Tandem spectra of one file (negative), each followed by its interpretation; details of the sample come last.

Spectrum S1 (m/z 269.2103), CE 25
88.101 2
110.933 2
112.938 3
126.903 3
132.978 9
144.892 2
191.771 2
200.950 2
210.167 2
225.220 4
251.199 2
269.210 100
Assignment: Losses from the precursor: H2O to 251.199, CO2 to 225.220. Best ion formula, uncertain: C16H29O3-. This scan alone may not settle the call. Retention 15.5 min.

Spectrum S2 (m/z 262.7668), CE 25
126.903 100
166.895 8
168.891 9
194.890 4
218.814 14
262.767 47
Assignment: Reads as inorganic or metal-containing ion. Retention 15.5 min.

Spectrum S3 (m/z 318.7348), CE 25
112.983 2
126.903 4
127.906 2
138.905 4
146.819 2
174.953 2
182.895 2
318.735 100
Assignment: Reads as inorganic or metal-containing ion. Retention 15.5 min.

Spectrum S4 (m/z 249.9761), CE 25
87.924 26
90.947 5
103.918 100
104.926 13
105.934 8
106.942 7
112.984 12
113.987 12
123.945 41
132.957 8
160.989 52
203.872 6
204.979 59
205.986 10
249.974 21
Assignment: Reads as inorganic or metal-containing ion. Retention 15.5 min.

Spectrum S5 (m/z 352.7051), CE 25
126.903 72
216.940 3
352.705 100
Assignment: Reads as inorganic or metal-containing ion. This scan alone may not settle the call. Retention 15.5 min.

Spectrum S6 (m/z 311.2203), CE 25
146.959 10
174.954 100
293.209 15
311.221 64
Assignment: Losses from the precursor: H2O to 293.209. Best ion formula, uncertain: C18H31O4-. Much of the strong signal is not assigned to this ion. Retention 15.5 min.

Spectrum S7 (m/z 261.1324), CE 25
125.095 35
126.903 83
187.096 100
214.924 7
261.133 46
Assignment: Best ion formula, uncertain: C12H21O6-. This scan alone may not settle the call. Retention 15.5 min.

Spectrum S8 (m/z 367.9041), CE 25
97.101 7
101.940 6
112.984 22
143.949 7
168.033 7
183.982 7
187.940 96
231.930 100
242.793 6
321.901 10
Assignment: Reads as inorganic or metal-containing ion. Retention 15.5 min.

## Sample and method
Sample origin: Mus musculus
Mass spectrometer: Thermo Q Exactive Plus Orbitrap
Study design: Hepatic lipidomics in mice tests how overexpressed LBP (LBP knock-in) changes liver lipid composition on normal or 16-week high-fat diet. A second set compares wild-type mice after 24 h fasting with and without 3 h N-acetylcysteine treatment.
This injection: time: 16 weeks; treatment: high-fat diet; material: liver; genotype: LBP overexpression knock-in (LBP KI/KI); method: negative mode, reversed phase C18
Study: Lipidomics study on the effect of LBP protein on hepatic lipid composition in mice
